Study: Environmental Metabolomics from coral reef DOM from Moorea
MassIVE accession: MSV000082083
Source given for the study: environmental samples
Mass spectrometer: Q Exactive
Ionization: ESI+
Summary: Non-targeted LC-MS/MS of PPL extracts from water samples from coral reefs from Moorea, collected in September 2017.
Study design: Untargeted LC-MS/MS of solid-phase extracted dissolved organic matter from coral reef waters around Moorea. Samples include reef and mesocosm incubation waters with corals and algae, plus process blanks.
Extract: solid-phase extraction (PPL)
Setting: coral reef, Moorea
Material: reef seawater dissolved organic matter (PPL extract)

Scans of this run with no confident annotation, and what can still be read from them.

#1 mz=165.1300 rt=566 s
79.0544 9 C6H7+ (C5H10O lost)
81.0337 33 C5H5O+ (C6H12 lost)
81.0701 13 C6H9+ (C5H8O lost)
83.0493 2 C5H7O+ (C6H10 lost)
91.0544 11 C7H7+ (C4H10O lost)
93.0700 6 C7H9+ (C4H8O lost)
95.0492 44 C6H7O+ (C5H10 lost)
95.0857 15 C7H11+ (C4H6O lost)
99.0804 2 C6H11O+ (C5H6 lost)
103.0542 1
105.0700 21 C8H9+ (C3H8O lost)
106.0733 2
107.0857 10 C8H11+ (C3H6O lost)
109.0651 11 C7H9O+ (C4H8 lost)
109.1014 12 C8H13+ (C3H4O lost)
119.0856 20 C9H11+ (C2H6O lost)
121.0650 1
121.1012 8 C9H13+ (C2H4O lost)
123.0444 2
123.0729 1
123.0804 9 C8H11O+ (C3H6 lost)
123.1168 6 C9H15+ (C2H2O lost)
133.0646 4
133.1018 1
137.0596 5
137.0964 26 C9H13O+ (C2H4 lost)
147.0805 11
147.1170 9 C11H15+ (H2O lost)
154.9277 1
155.1066 1
165.1276 100 precursor
-> Ion C11H17O+, likely [M+H]+ of C11H16O; structure open. Confidence 0.74.

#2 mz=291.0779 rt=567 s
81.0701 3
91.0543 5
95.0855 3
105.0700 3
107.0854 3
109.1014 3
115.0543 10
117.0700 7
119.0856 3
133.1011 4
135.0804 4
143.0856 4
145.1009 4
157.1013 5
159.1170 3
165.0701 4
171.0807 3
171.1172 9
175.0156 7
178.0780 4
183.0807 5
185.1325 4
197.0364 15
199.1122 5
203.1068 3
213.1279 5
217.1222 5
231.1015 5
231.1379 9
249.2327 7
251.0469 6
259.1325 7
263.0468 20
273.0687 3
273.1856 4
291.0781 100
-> Likely metal adduct ion. Confidence 0.52.

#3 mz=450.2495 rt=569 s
81.0701 6 C6H9+
83.0494 21 C5H7O+
84.0527 5
87.0442 30 C4H7O2+
95.0857 8 C7H11+
97.0650 7 C6H9O+
101.0598 23 C5H9O2+
111.0442 100 C6H7O2+
112.0474 22
115.0755 12 C6H11O2+
117.0547 44 C5H9O3+
129.0547 54 C6H9O3+
130.0581 14
135.0806 60 C9H11O+
143.0704 17 C7H11O3+
147.0654 7 C6H11O4+
161.0812 13 C7H13O4+
169.0863 17 C9H13O3+
170.0898 7
179.1064 10 C11H15O2+
187.0968 7 C9H15O4+
201.1123 77 C10H17O4+
207.1016 9 C12H15O3+
215.1281 51 C11H19O4+
223.1332 70 C13H19O3+
227.1275 8 C12H19O4+
228.1310 8
251.1279 25 C14H19O4+ (C10H17NO3 lost)
263.1046 31
264.1080 41 C10H18NO7+ (C14H18 lost)
273.1338 47 C13H21O6+ (C11H15NO lost)
273.1696 13 C14H25O5+ (C10H11NO2 lost)
278.2475 5 C18H32NO+ (C6H4O6 lost)
309.2424 5 C19H33O3+ (C5H3NO4 lost)
414.2238 6
447.3478 7
-> Best ion formula, uncertain: C24H36NO7+. Confidence 0.56.

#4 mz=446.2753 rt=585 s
81.0701 51 C6H9+
83.0857 18 C6H11+
88.0217 17
91.0543 18 C7H7+
93.0701 25 C7H9+
95.0492 17 C6H7O+
95.0857 43 C7H11+
99.0442 100 C5H7O2+
105.0698 25 C8H9+
107.0856 32 C8H11+
109.0651 19 C7H9O+
109.1012 36 C8H13+
115.0756 19 C6H11O2+
119.0857 30 C9H11+
121.0651 21 C8H9O+
121.1015 23 C9H13+
123.0806 20 C8H11O+
131.0855 22 C10H11+
133.1012 23 C10H13+
136.0620 51
137.0597 17 C8H9O2+
145.1014 23 C11H13+
151.0754 20 C9H11O2+
157.1017 21 C12H13+
159.1171 22 C12H15+
165.0905 21 C10H13O2+
173.0948 18
173.1328 17 C13H17+
177.0908 20 C11H13O2+
217.1225 19 C14H17O2+
301.2150 21
311.2003 37 C21H27O2+ (CH13NO6 lost)
329.2107 40 C21H29O3+ (CH11NO5 lost)
343.2274 26
361.2386 49
397.1901 18
-> Best ion formula, uncertain: C22H40NO8+. A better scan would help confirm this. Confidence 0.69.

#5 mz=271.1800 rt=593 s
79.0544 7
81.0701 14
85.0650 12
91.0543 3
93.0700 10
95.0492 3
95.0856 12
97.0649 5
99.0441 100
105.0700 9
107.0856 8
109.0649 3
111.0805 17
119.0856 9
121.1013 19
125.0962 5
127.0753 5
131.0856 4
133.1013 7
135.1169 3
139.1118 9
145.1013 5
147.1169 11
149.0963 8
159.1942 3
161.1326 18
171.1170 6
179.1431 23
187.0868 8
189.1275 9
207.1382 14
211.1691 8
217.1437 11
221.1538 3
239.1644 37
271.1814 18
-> Fragments with one fitting formula: 171.1170 C13H15+, 161.1326 C12H17+, 149.0963 C10H13O+, 147.1169 C11H15+, 145.1013 C11H13+, 139.1118 C9H15O+, 133.1013 C10H13+, 125.0962 C8H13O+, 121.1013 C9H13+, 119.0856 C9H11+, 111.0805 C7H11O+, 107.0856 C8H11+, 105.0700 C8H9+, 95.0856 C7H11+, 93.0700 C7H9+, 85.0650 C5H9O+, 81.0701 C6H9+, 79.0544 C6H7+.

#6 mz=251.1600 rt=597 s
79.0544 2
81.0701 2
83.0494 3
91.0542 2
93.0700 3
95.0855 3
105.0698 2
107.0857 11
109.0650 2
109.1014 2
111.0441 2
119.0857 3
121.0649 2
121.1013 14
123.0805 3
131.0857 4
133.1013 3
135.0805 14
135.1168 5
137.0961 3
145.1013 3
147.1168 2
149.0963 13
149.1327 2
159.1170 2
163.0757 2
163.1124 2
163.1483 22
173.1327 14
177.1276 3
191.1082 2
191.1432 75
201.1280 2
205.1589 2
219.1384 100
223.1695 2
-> No confident match or formula.

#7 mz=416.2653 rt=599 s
81.0701 9 C6H9+
88.0218 7
93.0700 10 C7H9+
95.0490 7 C6H7O+
95.0856 13 C7H11+
97.0650 6 C6H9O+
99.1170 15 C7H15+
105.0700 8 C8H9+
107.0856 11 C8H11+
109.0650 8 C7H9O+
109.1013 7 C8H13+
111.0442 21 C6H7O2+
113.0599 13 C6H9O2+
119.0854 8 C9H11+
121.0650 7 C8H9O+
121.1012 9 C9H13+
123.0805 7 C8H11O+
125.0599 7 C7H9O2+
131.0856 10 C10H11+
133.1017 7 C10H13+
135.0807 7 C9H11O+
149.0964 11 C10H13O+
159.1170 6 C12H15+
163.0759 10 C10H11O2+
177.0913 17 C11H13O2+
181.0862 84 C10H13O3+
195.1017 11 C11H15O3+
205.0863 14 C12H13O3+
223.0969 47 C12H15O4+ (C9H23NO3 lost)
241.1073 100 C12H17O5+ (C9H21NO2 lost)
243.1380 6
255.1225 20 C13H19O5+ (C8H19NO2 lost)
274.1889 6
292.2003 7
367.1725 6
367.2149 29
-> Ion C21H38NO7+, likely [M+NH4]+ of C21H34O7; structure open. A better scan would help confirm this. Confidence 0.83.

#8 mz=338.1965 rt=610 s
79.0545 7 C6H7+
81.0701 6 C6H9+
91.0543 20 C7H7+
93.0699 7 C7H9+
95.0856 5 C7H11+
105.0699 12 C8H9+
115.0543 10 C9H7+
117.0700 14 C9H9+
118.0863 7
119.0856 4 C9H11+
121.0649 6 C8H9O+
128.0622 19 C10H8+•
129.0700 100 C10H9+
130.0777 4
131.0857 15 C10H11+
141.0701 8 C11H9+ (C7H19NO5 lost)
142.0780 27 C11H10+•
143.0857 62 C11H11+ (C7H17NO5 lost)
145.0650 4 C10H9O+ (C8H19NO4 lost)
145.1015 6 C11H13+ (C7H15NO5 lost)
155.0857 10 C12H11+ (C6H17NO5 lost)
156.0936 19 C12H12+•
157.0653 7 C11H9O+ (C7H19NO4 lost)
157.1014 78 C12H13+ (C6H15NO5 lost)
159.1168 6 C12H15+ (C6H13NO5 lost)
171.0816 5
171.1170 80 C13H15+ (C5H13NO5 lost)
181.1010 5 C14H13+ (C4H15NO5 lost)
187.1123 4 C13H15O+ (C5H13NO4 lost)
189.1276 43 C13H17O+ (C5H11NO4 lost)
199.1119 11
203.1438 5 C14H19O+ (C4H9NO4 lost)
217.1228 6 C14H17O2+ (C4H11NO3 lost)
229.1225 10 C15H17O2+ (C3H11NO3 lost)
261.1487 8 C16H21O3+ (C2H7NO2 lost)
289.1433 5 C17H21O4+ (CH7NO lost)
-> Ion C18H28NO5+, likely [M+NH4]+ of C18H24O5; structure open. Confidence 0.89.

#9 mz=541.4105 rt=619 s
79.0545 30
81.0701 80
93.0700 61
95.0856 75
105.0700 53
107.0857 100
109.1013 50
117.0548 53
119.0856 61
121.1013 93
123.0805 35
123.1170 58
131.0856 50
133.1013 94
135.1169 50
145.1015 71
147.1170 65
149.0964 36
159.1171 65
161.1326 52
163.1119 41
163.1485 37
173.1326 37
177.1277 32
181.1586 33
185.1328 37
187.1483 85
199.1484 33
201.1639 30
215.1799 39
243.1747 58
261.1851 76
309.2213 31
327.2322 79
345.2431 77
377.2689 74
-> Formula candidates: C31H57O7+ (84% of fragment height). If right, neutral C31H56O7, [M+H]+. If C31H57O7+: assigned ions: 261.1851 C17H25O2+, 243.1747 C17H23O+, 215.1799 C16H23+, 201.1639 C15H21+, 199.1484 C15H19+, 187.1483 C14H19+, 185.1328 C14H17+, 181.1586 C12H21O+, 177.1277 C12H17O+, 173.1326 C13H17+, 163.1485 C12H19+, 163.1119 C11H15O+, 161.1326 C12H17+, 159.1171 C12H15+, 149.0964 C10H13O+, 147.1170 C11H15+, 145.1015 C11H13+, 135.1169 C10H15+, 133.1013 C10H13+, 131.0856 C10H11+, 123.1170 C9H15+, 123.0805 C8H11O+, 121.1013 C9H13+, 119.0856 C9H11+, 117.0548 C5H9O3+, 109.1013 C8H13+, 107.0857 C8H11+, 105.0700 C8H9+, 95.0856 C7H11+, 93.0700 C7H9+, 81.0701 C6H9+, 79.0545 C6H7+.

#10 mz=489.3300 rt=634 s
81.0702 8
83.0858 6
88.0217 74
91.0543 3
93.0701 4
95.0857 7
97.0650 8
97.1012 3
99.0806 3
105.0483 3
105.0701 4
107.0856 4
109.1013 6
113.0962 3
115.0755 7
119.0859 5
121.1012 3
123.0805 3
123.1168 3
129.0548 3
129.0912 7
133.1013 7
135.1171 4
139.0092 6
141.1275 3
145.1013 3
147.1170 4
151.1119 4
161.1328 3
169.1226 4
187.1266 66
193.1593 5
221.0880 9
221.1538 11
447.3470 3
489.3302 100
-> Fragments with one fitting formula: 169.1226 C10H17O2+, 151.1119 C10H15O+, 135.1171 C10H15+, 133.1013 C10H13+, 129.0912 C7H13O2+, 119.0859 C9H11+, 115.0755 C6H11O2+, 109.1013 C8H13+, 107.0856 C8H11+, 105.0701 C8H9+, 97.0650 C6H9O+, 95.0857 C7H11+, 93.0701 C7H9+, 83.0858 C6H11+, 81.0702 C6H9+.

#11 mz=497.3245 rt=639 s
81.0701 2
82.9894 3
83.0857 8 C6H11+
85.1013 3
89.0598 100 C4H9O2+
97.1013 4 C7H13+
99.0441 25 C5H7O2+
101.0962 12 C6H13O+
104.1072 3
107.0704 4 C4H11O3+
107.0856 2
117.0545 2
125.0964 2
131.0704 13 C6H11O3+
135.0206 8 C4H8O3P+
139.1118 4
143.1068 9 C8H15O2+
144.1102 4
145.1225 47 C8H17O2+
153.0313 9 C4H10O4P+
163.1331 7 C8H19O3+
171.0419 4
171.1380 5 C10H19O2+
172.1416 3
181.0262 22 C5H10O5P+
201.0738 2
207.0421 3
227.1047 22 C8H20O5P+
269.0785 5 C9H18O7P+
277.1199 4
278.1237 5
325.1410 11 C13H26O7P+ (C11H24O lost)
357.0716 4
357.1675 8 C14H30O8P+ (C10H20 lost)
367.2601 2
447.3471 5
-> Best ion formula, uncertain: C24H50O8P+. Confidence 0.56.

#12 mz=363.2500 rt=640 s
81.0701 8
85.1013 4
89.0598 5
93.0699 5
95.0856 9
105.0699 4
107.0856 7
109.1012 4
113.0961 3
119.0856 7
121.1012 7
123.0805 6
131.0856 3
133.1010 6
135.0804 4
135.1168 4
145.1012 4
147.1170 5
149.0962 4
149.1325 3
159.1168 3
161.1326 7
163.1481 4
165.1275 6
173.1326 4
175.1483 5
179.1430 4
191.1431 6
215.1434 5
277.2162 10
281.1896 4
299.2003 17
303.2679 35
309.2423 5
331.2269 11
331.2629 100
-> Fragments with one fitting formula: 165.1275 C11H17O+, 161.1326 C12H17+, 133.1010 C10H13+, 123.0805 C8H11O+, 121.1012 C9H13+, 119.0856 C9H11+, 107.0856 C8H11+, 95.0856 C7H11+, 93.0699 C7H9+, 89.0598 C4H9O2+, 81.0701 C6H9+.

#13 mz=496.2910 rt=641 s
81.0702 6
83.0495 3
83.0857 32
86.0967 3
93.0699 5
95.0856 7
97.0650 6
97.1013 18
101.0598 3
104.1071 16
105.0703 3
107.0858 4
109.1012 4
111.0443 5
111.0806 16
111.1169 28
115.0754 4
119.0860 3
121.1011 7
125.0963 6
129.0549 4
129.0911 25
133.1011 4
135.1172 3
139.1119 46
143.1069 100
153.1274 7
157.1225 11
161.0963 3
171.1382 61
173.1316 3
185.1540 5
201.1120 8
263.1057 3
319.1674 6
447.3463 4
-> Formula candidates: C26H42NO8+ (97% of fragment height). If C26H42NO8+: assigned ions: 201.1120 C10H17O4+, 185.1540 C11H21O2+, 171.1382 C10H19O2+, 157.1225 C9H17O2+, 153.1274 C10H17O+, 143.1069 C8H15O2+, 139.1119 C9H15O+, 129.0911 C7H13O2+, 129.0549 C6H9O3+, 125.0963 C8H13O+, 121.1011 C9H13+, 115.0754 C6H11O2+, 111.1169 C8H15+, 111.0806 C7H11O+, 111.0443 C6H7O2+, 107.0858 C8H11+, 97.1013 C7H13+, 97.0650 C6H9O+, 95.0856 C7H11+, 93.0699 C7H9+, 83.0857 C6H11+, 81.0702 C6H9+.

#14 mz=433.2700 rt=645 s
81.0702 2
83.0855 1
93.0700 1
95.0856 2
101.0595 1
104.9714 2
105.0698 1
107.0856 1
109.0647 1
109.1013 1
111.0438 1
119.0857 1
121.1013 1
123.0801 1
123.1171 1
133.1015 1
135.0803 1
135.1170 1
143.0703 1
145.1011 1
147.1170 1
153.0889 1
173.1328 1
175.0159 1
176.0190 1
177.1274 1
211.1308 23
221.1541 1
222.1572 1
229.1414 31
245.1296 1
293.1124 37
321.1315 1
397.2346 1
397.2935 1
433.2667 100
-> Fragments with one fitting formula: 81.0702 C6H9+. Formula candidates: C20H43NaO6P+ (91% of fragment height).

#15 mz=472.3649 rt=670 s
79.0544 1
81.0701 5 C6H9+
85.0649 1
87.0806 3
91.0544 4 C7H7+
93.0701 3
95.0857 3
105.0701 3
107.0856 5 C8H11+
109.0649 6 C7H9O+
109.1014 5 C8H13+
119.0856 2
121.1013 2
123.0806 2
123.1170 4
125.0963 1
133.1013 16 C10H13+
135.0806 25 C9H11O+
135.1166 2
145.1010 2
147.1168 2
149.0965 4 C10H13O+
151.1120 19 C10H15O+
163.1120 2
175.1118 2
177.1276 100 C12H17O+
183.1383 5 C11H19O2+
201.1485 4
207.1384 14 C13H19O2+
209.1540 2
215.1644 9 C12H23O3+
305.2110 12
327.2306 1
359.2587 10 C23H35O3+ (C3H15NO3 lost)
391.2849 43 C24H39O4+ (C2H11NO2 lost)
423.3112 16 C25H43O5+ (CH7NO lost)
-> Best ion formula, uncertain: C26H50NO6+. Confidence 0.75.

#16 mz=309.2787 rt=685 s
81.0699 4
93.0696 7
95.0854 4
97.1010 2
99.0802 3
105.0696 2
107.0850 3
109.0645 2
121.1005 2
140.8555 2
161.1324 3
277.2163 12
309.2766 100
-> Fragments with one fitting formula: 109.0645 C7H9O+, 105.0696 C8H9+, 99.0802 C6H11O+, 97.1010 C7H13+, 95.0854 C7H11+, 93.0696 C7H9+, 81.0699 C6H9+.
